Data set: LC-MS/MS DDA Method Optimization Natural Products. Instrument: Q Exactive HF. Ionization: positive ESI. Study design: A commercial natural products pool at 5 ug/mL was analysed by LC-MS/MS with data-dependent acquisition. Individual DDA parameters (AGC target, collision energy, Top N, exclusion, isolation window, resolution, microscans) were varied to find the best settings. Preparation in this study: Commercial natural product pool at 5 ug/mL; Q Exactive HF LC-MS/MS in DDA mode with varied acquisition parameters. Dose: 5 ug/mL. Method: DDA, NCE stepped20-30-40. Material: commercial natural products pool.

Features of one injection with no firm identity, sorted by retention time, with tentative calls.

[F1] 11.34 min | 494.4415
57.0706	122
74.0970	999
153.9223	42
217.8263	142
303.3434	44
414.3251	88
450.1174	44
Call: Ion formula probably C27H60NO6+. A better scan would help confirm this. (p = 0.79).
Annotated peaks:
- 57.0706 C4H9+

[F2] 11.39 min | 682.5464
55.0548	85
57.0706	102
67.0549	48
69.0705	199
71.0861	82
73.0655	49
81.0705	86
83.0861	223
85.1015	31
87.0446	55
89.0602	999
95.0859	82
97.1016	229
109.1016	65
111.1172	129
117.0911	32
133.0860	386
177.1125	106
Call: Tentatively CCCCCCCCC=CCCCCCCCCOCCOCCOCCOCCOCCOCCOCCOCCOCCO or a related isomer (C36H72O10, [M+NH4]+). Likely class: Organooxygen compounds. (p = 0.58).
Ranked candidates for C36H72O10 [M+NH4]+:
- CCCCCCCCC=CCCCCCCCCOCCOCCOCCOCCOCCOCCOCCOCCOCCO, p=58%
- none of these, p=42%
Annotated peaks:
- 55.0548 C4H7+
- 57.0706 C4H9+
- 67.0549 C5H7+
- 69.0705 C5H9+
- 71.0861 C5H11+
- 73.0655 C4H9O+
- 81.0705 C6H9+
- 83.0861 C6H11+
- 87.0446 C4H7O2+
- 95.0859 C7H11+
- 97.1016 C7H13+
- 109.1016 C8H13+
- 111.1172 C8H15+

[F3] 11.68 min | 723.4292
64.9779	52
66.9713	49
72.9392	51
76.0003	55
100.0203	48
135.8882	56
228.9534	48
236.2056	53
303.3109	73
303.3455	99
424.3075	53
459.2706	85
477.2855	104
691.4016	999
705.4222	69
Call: Ion C37H64NaO12+, likely [M+Na]+ of C37H64O12; structure open. A better scan would help confirm this. (p = 0.91).
Annotated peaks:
- 477.2855 C27H41O7+
- 691.4016 C36H60NaO11+

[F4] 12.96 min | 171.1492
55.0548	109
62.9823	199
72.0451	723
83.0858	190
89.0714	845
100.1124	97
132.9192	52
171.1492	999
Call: [M+H]+ of C9H18N2O, probably 3-Cyclohexyl-1,1-dimethylurea, CN(C)C(=O)NC1CCCCC1. (p = 0.72).
Ranked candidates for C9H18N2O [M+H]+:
- 3-Cyclohexyl-1,1-dimethylurea, CN(C)C(=O)NC1CCCCC1, p=72%
- none of these, p=28%
Annotated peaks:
- 55.0548 C4H7+
- 72.0451 C3H6NO+
- 83.0858 C6H11+ (*C1CCCCC1)
- 89.0714 C3H9N2O+
- 100.1124 C6H14N+ (*NC1CCCCC1)
- 171.1492 precursor

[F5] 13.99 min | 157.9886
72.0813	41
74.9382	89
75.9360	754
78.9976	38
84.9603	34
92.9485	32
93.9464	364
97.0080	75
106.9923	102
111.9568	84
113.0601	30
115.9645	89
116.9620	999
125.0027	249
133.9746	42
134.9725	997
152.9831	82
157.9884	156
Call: Likely inorganic or metal-containing ion. (p = 0.80)

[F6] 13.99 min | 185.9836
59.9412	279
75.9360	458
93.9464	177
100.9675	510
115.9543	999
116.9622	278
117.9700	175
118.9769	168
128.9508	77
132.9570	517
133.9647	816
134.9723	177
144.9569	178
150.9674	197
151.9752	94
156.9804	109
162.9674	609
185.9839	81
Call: Likely inorganic or metal-containing ion. (p = 0.80)

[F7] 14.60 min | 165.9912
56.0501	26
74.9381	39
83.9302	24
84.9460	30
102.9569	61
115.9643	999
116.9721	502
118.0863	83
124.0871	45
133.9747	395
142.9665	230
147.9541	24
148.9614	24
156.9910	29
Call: Likely inorganic or metal-containing ion. (p = 0.80)

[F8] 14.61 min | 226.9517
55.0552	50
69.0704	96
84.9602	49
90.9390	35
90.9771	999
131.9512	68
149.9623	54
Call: Likely inorganic or metal-containing ion. (p = 0.65)
